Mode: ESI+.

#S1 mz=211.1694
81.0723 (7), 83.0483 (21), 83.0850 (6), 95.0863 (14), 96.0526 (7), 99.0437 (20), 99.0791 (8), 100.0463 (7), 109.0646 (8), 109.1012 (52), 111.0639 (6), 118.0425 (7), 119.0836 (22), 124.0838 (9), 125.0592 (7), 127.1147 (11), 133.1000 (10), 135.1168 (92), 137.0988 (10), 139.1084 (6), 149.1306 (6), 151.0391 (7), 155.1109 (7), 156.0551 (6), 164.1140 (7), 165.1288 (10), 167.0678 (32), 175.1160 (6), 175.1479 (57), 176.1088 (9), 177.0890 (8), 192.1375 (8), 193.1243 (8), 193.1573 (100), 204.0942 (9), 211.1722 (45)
Ion formula C13H23O2+; adduct and structure open. This scan alone may not settle the call. tR 179 s.
Assigned peaks: 83.0483: C5H7O+; 83.0850: C6H11+; 95.0863: C7H11+; 99.0437: C5H7O2+; 109.0646: C7H9O+; 109.1012: C8H13+; 125.0592: C7H9O2+; 135.1168: C10H15+; 175.1479: C13H19+

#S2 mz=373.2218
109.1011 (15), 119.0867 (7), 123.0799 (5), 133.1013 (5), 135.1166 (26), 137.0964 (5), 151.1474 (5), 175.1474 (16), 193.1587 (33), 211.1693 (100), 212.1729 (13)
Tentatively CC1=C(CCC(C)OC2OC(CO)C(O)C(O)C2O)C(C)(C)CC(=O)C1 or a related isomer (C19H32O7, [M+H]+). Likely class: Fatty Acyls. tR 179 s.
Assigned peaks: 109.1011: C8H13+; 123.0799: C8H11O+; 133.1013: C10H13+; 135.1166: C10H15+; 137.0964: C9H13O+; 151.1474: C11H19+; 175.1474: C13H19+; 193.1587: C13H21O+; 211.1693: C13H23O2+
Chance of each structure for C19H32O7 [M+H]+: CC1=C(CCC(C)OC2OC(CO)C(O)C(O)C2O)C(C)(C)CC(=O)C1 56%; not listed 44%

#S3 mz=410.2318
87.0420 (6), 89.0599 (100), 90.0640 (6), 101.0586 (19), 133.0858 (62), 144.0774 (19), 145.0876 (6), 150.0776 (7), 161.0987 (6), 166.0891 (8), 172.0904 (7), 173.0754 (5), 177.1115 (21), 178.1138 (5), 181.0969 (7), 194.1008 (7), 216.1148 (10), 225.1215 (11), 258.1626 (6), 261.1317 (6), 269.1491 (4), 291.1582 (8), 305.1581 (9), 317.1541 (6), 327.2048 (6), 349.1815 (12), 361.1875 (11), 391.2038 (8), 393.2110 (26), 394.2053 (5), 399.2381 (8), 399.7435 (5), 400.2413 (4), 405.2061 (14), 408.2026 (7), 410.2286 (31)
By mass alone: 133.0858 C6H13O3+, 89.0599 C4H9O2+. Formula: undetermined. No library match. tR 179 s.

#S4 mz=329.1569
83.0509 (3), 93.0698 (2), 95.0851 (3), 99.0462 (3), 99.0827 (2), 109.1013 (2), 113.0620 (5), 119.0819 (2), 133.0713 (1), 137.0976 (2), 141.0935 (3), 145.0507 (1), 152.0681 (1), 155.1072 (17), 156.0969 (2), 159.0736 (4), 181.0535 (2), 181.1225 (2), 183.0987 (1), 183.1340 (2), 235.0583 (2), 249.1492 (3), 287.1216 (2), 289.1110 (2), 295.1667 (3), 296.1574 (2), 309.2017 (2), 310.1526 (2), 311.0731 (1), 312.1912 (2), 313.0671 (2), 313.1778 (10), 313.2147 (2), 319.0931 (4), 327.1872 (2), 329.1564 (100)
By mass alone: 155.1072 C9H15O2+, 145.0507 C7H5N4+, 109.1013 C8H13+, 95.0851 C7H11+, 93.0698 C7H9+. Formula: undetermined. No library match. tR 180 s.

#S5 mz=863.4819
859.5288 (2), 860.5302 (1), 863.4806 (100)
Ion formula probably C37H76NaO20+. Another ion of the same compound would help confirm this. tR 180 s.

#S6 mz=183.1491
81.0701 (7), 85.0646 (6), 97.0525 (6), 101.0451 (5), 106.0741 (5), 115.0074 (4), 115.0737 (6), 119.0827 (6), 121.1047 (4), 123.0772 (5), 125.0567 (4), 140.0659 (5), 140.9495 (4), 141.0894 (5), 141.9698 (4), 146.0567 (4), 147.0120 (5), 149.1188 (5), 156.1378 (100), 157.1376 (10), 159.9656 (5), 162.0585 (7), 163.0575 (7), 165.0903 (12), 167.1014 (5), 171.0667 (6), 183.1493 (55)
Ion formula probably C10H19N2O+. tR 180 s.
Assigned peaks: 81.0701: C6H9+; 85.0646: C5H9O+; 156.1378: C9H18NO+; 183.1493: C10H19N2O+ precursor

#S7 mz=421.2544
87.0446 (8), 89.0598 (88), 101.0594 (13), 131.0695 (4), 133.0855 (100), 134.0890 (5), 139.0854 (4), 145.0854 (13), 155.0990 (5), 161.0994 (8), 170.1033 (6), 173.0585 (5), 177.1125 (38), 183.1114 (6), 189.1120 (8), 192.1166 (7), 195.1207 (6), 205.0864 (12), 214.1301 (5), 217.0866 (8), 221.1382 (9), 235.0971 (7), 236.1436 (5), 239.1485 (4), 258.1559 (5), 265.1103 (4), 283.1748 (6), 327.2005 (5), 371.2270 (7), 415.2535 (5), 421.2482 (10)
By mass alone: 170.1033 C6H12N5O+, 101.0594 C5H9O2+, 89.0598 C4H9O2+, 87.0446 C4H7O2+. Candidate ion formulas, none certain: C19H37N2O8+ (score 0.49, explains 72%). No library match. tR 181 s.

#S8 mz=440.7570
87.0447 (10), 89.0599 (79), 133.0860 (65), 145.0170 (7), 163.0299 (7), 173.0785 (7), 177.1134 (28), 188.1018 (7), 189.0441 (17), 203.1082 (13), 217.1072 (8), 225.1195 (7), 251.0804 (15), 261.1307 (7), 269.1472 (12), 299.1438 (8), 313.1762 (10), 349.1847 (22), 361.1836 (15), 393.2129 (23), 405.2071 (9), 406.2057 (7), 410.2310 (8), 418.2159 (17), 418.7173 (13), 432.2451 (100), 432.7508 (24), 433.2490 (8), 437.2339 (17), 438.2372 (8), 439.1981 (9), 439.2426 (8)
By mass alone: 133.0860 C6H13O3+, 89.0599 C4H9O2+, 87.0447 C4H7O2+. Formula: undetermined. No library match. tR 181 s.
